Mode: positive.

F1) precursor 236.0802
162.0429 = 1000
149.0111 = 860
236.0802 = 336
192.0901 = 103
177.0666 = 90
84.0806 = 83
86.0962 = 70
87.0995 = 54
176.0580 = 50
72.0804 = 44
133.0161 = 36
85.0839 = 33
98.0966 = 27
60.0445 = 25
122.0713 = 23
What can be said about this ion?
Losses from the precursor: CO2 to 192.0901. By mass alone: 86.0962 C5H12N+, 84.0806 C5H10N+. No formula scored well. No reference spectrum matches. Eluted at 0.8 min.

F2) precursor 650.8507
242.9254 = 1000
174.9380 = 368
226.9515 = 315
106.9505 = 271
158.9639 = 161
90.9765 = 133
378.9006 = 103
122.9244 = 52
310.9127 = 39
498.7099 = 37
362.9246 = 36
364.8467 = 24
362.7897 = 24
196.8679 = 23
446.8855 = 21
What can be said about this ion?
Reads as inorganic or metal-containing ion. (p = 0.80). Eluted at 0.8 min.

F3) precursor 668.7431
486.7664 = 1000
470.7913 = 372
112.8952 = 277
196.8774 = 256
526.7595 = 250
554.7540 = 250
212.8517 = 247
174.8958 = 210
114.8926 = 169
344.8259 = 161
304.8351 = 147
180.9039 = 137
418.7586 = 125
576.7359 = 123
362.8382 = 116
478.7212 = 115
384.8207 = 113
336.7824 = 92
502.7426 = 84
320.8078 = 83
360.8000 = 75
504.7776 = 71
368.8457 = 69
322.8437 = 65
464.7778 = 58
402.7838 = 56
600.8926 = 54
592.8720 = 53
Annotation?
Reads as inorganic or metal-containing ion. (p = 0.65). Eluted at 0.8 min.

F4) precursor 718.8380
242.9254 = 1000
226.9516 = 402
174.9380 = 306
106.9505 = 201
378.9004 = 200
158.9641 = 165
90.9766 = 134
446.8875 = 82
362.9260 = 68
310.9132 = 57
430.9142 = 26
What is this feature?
Reads as salt cluster ion (C10H10O20Na10K+). (p = 0.83). Eluted at 0.7 min.

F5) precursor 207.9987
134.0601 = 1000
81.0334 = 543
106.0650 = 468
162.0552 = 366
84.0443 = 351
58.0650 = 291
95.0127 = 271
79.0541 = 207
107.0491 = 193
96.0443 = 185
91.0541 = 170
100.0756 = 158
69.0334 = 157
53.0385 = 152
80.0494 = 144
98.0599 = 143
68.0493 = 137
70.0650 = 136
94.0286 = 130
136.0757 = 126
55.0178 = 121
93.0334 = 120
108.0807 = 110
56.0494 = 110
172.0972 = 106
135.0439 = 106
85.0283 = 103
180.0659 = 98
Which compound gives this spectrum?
By mass alone: 96.0443 C5H6NO+, 95.0127 C5H3O2+, 94.0286 C5H4NO+, 85.0283 C4H5O2+, 84.0443 C4H6NO+, 69.0334 C4H5O+, 68.0493 C4H6N+, 56.0494 C3H6N+, 55.0178 C3H3O+, 53.0385 C4H5+. No formula scored well. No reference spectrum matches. Eluted at 0.8 min.

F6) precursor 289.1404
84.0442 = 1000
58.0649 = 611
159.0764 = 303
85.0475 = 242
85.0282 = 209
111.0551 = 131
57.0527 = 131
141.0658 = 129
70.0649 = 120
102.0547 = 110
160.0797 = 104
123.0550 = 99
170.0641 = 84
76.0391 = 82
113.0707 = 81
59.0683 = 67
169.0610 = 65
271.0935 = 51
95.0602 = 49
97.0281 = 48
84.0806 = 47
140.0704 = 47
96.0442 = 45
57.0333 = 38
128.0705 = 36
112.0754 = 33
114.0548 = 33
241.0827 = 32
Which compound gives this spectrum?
By mass alone: 169.0610 C7H9N2O3+, 159.0764 C6H11N2O3+, 141.0658 C6H9N2O2+, 113.0707 C5H9N2O+, 111.0551 C5H7N2O+, 102.0547 C4H8NO2+, 85.0282 C4H5O2+, 84.0442 C4H6NO+, 76.0391 C2H6NO2+, 70.0649 C4H8N+, 58.0649 C3H8N+. Candidate ion formulas, none certain: C12H21N2O6+ (75% of fragment height). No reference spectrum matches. Eluted at 0.8 min.

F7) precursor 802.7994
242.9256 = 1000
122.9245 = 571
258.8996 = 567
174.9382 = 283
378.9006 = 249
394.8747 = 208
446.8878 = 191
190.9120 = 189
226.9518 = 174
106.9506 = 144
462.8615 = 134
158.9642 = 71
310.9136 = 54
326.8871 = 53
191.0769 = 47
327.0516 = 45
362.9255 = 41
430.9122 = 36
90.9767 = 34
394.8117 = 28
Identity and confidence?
Reads as salt cluster ion (C11H7O18F6Na8K2+). (p = 0.93). Eluted at 0.8 min.

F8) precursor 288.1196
84.0443 = 1000 = C4H6NO+
58.0651 = 355 = C3H8N+
159.0765 = 333 = C6H11N2O3+
169.0609 = 288 = C7H9N2O3+
70.0650 = 106 = C4H8N+
102.0549 = 77 = C4H8NO2+
113.0709 = 72 = C5H9N2O+
76.0392 = 68 = C2H6NO2+
139.0866 = 66 = C7H11N2O+
213.0874 = 61 = C9H13N2O4+ loss of C2H5NO2
167.0818 = 51 = C8H11N2O2+
141.0659 = 50 = C6H9N2O2+
72.0807 = 42 = C4H10N+
95.0603 = 34
140.0900 = 29
88.0756 = 28
288.1228 = 27
195.0768 = 22
121.0761 = 22
185.0921 = 22
68.0495 = 21
What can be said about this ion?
Ion C11H18N3O6+, likely [M+H]+ of C11H17N3O6; structure open. (p = 0.72). Eluted at 0.9 min.

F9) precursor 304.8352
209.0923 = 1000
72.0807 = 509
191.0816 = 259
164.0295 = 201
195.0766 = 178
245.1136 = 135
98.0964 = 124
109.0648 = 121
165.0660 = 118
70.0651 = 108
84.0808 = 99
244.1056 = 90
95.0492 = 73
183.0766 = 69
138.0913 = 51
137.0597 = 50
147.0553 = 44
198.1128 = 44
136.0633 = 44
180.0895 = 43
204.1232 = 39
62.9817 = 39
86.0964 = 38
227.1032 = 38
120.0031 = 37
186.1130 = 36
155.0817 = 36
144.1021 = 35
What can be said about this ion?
By mass alone: 98.0964 C6H12N+, 95.0492 C6H7O+, 84.0808 C5H10N+, 72.0807 C4H10N+, 70.0651 C4H8N+. No formula scored well. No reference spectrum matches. Eluted at 0.8 min.

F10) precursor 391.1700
169.0948 = 1000 = C6H14N2NaO2+
259.1267 = 963 = C9H20N2NaO5+
391.1692 = 758 = C14H28N2NaO9+ precursor
127.0841 = 625 = C4H12N2NaO+
257.1111 = 593 = C9H18N2NaO5+
301.1375 = 462 = C11H22N2NaO6+ loss of C3H6O3
211.1056 = 341 = C8H16N2NaO3+
199.1053 = 198 = C7H16N2NaO3+
258.1189 = 197 = C8H20NO8+
181.0949 = 190 = C7H14N2NaO2+
197.0895 = 173 = C7H14N2NaO3+
265.1161 = 170
223.1059 = 170 = C9H16N2NaO3+
139.0841 = 144 = C5H12N2NaO+
167.0791 = 94 = C6H12N2NaO2+
184.0580 = 91 = C6H11NNaO4+
271.1266 = 78 = C10H20N2NaO5+
241.1159 = 71 = C9H18N2NaO4+
355.1482 = 69
113.0209 = 66 = C3H6NaO3+
72.0807 = 63 = C4H10N+
191.0770 = 58
331.1491 = 50 = C14H23N2O7+ loss of H5NaO2
283.1267 = 49 = C11H20N2NaO5+
233.0638 = 48 = C7H14NaO7+
235.1057 = 48
149.0233 = 47 = C8H5O3+
185.0886 = 40
Best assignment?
Best ion formula, uncertain: C14H28N2NaO9+. Another ion of the same compound would help confirm this. (p = 0.73). Eluted at 0.7 min.

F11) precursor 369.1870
88.0755 = 1000 = C4H10NO+
70.0650 = 528 = C4H8N+
202.1075 = 387 = C9H16NO4+
184.0969 = 273 = C9H14NO3+
220.1183 = 267 = C9H18NO5+
261.1450 = 191 = C11H21N2O5+
68.0493 = 134 = C4H6N+
246.0976 = 132
112.0756 = 122 = C6H10NO+
166.0863 = 121 = C9H12NO2+
244.1184 = 115 = C11H18NO5+
333.1662 = 108 = C14H25N2O7+ loss of 2 H2O
100.0756 = 103 = C5H10NO+
160.0968 = 102 = C7H14NO3+
81.0334 = 87 = C5H5O+
228.0870 = 80
351.1769 = 77 = C14H27N2O8+ loss of H2O
210.0764 = 73
110.0600 = 70 = C6H8NO+
232.1184 = 65 = C10H18NO5+
158.0813 = 64 = C7H12NO3+
86.0599 = 59 = C4H8NO+
182.0813 = 58 = C9H12NO3+
148.0757 = 57 = C9H10NO+
154.0862 = 56 = C8H12NO2+
142.0862 = 53 = C7H12NO2+
132.0655 = 53 = C5H10NO3+
369.1870 = 53 = C14H29N2O9+ precursor
Which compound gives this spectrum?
Ion C14H29N2O9+, likely [M+H]+ of C14H28N2O9; structure open. (p = 0.77). Eluted at 0.7 min.

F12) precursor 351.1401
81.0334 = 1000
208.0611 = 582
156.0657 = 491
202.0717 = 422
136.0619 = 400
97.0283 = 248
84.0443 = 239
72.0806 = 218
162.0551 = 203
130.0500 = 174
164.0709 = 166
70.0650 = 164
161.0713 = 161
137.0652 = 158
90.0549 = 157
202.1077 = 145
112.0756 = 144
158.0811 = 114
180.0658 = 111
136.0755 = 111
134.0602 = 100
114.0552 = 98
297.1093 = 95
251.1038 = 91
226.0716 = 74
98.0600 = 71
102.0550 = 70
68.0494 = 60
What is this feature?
By mass alone: 158.0811 C7H12NO3+, 156.0657 C7H10NO3+, 136.0755 C8H10NO+, 130.0500 C5H8NO3+, 114.0552 C5H8NO2+, 112.0756 C6H10NO+, 102.0550 C4H8NO2+, 98.0600 C5H8NO+, 97.0283 C5H5O2+, 90.0549 C3H8NO2+, 84.0443 C4H6NO+, 81.0334 C5H5O+, 72.0806 C4H10N+, 70.0650 C4H8N+, 68.0494 C4H6N+. No formula scored well. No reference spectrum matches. Eluted at 0.9 min.

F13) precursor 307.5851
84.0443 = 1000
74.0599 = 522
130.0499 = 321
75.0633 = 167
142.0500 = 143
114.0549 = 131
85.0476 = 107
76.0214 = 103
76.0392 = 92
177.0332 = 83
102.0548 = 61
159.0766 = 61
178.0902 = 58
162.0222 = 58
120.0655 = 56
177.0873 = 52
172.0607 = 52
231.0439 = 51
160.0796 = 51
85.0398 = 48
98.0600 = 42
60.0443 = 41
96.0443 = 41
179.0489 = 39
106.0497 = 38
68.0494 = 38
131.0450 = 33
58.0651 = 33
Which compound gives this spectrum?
By mass alone: 102.0548 C4H8NO2+, 84.0443 C4H6NO+, 76.0392 C2H6NO2+, 74.0599 C3H8NO+. No formula scored well. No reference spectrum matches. Eluted at 0.9 min.

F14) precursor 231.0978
56.0492 = 1000 = C3H6N+
98.0597 = 905 = C5H8NO+
102.0547 = 544 = C4H8NO2+
74.0597 = 469 = C3H8NO+
84.0441 = 458 = C4H6NO+
85.0281 = 438 = C4H5O2+
144.0655 = 425 = C6H10NO3+ loss of C3H5NO2
172.0607 = 332 = C7H10NO4+ loss of C2H5NO
170.0815 = 329 = C8H12NO3+ loss of CH3NO2
110.0598 = 297 = C6H8NO+
87.0316 = 268
70.0648 = 262 = C4H8N+
86.0597 = 255 = C4H8NO+
152.0707 = 251 = C8H10NO2+ loss of CH5NO3
68.0491 = 246 = C4H6N+
140.0705 = 240 = C7H10NO2+ loss of C2H5NO3
108.0441 = 237 = C6H6NO+
124.0755 = 234 = C7H10NO+
57.0332 = 232 = C3H5O+
216.0873 = 205
69.0331 = 203 = C4H5O+
80.0491 = 197 = C5H6N+
97.0281 = 193 = C5H5O2+
96.0441 = 176 = C5H6NO+
126.0548 = 171 = C6H8NO2+
82.0648 = 169 = C5H8N+
112.0754 = 152 = C6H10NO+
188.0810 = 146
Annotation?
Composition C9H15N2O5+; not identified further. Class: Carboxylic acids and derivatives. A better scan would help confirm this. (p = 0.97). Eluted at 0.9 min.

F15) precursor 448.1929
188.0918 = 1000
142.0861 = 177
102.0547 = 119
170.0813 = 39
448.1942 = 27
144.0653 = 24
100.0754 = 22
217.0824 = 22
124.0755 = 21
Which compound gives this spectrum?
Candidate ion formulas, none certain: C18H30N3O10+ (100% of fragment height). The first would be C18H29N3O10 as [M+H]+. If C18H30N3O10+: peaks explained: 188.0918 C8H14NO4+, 142.0861 C7H12NO2+, 102.0547 C4H8NO2+. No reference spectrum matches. Eluted at 0.9 min.

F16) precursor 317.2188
72.0807 = 1000 = C4H10N+
141.0659 = 455 = C6H9N2O2+
88.0756 = 374 = C4H10NO+
70.0651 = 216 = C4H8N+
111.0553 = 127 = C5H7N2O+
73.0841 = 119
123.0553 = 70 = C6H7N2O+
159.0765 = 62 = C6H11N2O3+
317.2187 = 53 = C14H29N4O4+ precursor
246.1454 = 40
228.1347 = 33
230.1504 = 31
Best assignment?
Best ion formula, uncertain: C14H29N4O4+. (p = 0.73). Eluted at 0.7 min.

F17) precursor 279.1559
72.0807 = 1000 = C4H10N+
88.0756 = 555 = C4H10NO+
219.0580 = 344
70.0651 = 328 = C4H8N+
84.0807 = 162 = C5H10N+
130.0863 = 158 = C6H12NO2+
149.0234 = 124 = C8H5O3+
89.1073 = 115 = C4H13N2+
99.0441 = 105 = C5H7O2+
95.0489 = 91 = C6H7O+
204.1244 = 76
100.0756 = 74 = C5H10NO+
262.1293 = 65 = C11H20NO6+ loss of NH3
113.0599 = 59 = C6H9O2+
279.1558 = 55 = C11H23N2O6+ precursor
68.0494 = 52 = C4H6N+
112.0758 = 50 = C6H10NO+
128.0709 = 46 = C6H10NO2+
186.1125 = 44 = C9H16NO3+ loss of C2H7NO3
174.0762 = 39
175.0385 = 39
113.8703 = 36
201.0480 = 36
132.0655 = 33
226.1691 = 31
192.0879 = 31
104.9955 = 29
70.8854 = 24
Which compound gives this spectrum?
Ion C11H23N2O6+, likely [M+H]+ of C11H22N2O6; structure open. Class: Carboxylic acids and derivatives. A better scan would help confirm this. (p = 0.89). Eluted at 0.7 min.
Chance of each structure for C11H22N2O6 [M+H]+: NC(CCCCNCC(=O)C(O)C(O)CO)C(=O)O, p=0.32 | NC(CCCCNCC1(O)OCC(O)C1O)C(=O)O, p=0.19 | other, p=0.49

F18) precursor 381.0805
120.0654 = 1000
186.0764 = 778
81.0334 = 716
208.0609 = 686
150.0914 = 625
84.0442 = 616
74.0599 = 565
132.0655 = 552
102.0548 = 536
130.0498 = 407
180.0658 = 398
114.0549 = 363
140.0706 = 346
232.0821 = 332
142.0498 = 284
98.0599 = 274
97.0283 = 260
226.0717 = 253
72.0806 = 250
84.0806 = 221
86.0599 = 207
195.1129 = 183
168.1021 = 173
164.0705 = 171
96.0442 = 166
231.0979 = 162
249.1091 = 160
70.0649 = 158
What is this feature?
By mass alone: 150.0914 C9H12NO+, 142.0498 C6H8NO3+, 140.0706 C7H10NO2+, 132.0655 C5H10NO3+, 130.0498 C5H8NO3+, 120.0654 C4H10NO3+, 114.0549 C5H8NO2+, 102.0548 C4H8NO2+, 98.0599 C5H8NO+, 97.0283 C5H5O2+, 96.0442 C5H6NO+, 86.0599 C4H8NO+, 84.0806 C5H10N+, 84.0442 C4H6NO+, 81.0334 C5H5O+, 74.0599 C3H8NO+, 72.0806 C4H10N+, 70.0649 C4H8N+. No formula scored well. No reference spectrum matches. Eluted at 0.8 min.

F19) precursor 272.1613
88.0762 = 1000 = C4H10NO+
70.0655 = 694 = C4H8N+
72.0812 = 520 = C4H10N+
What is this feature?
Ion C12H22N3O4+, likely [M+H]+ of C12H21N3O4; structure open. (p = 0.73). Eluted at 0.7 min.
Chance of each structure for C12H21N3O4 [M+H]+: Val-Pro-Gly, CC(C)C(N)C(=O)N1CCCC1C(=O)NCC(=O)O, p=0.11 | other, p=0.89

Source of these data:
Sample origin: Burkholderia
Instrument: Orbitrap ID-X
Method: Orbitrap ID-X LC-MS/MS
Medium: M20
Extract: methanol pellet extraction
Study: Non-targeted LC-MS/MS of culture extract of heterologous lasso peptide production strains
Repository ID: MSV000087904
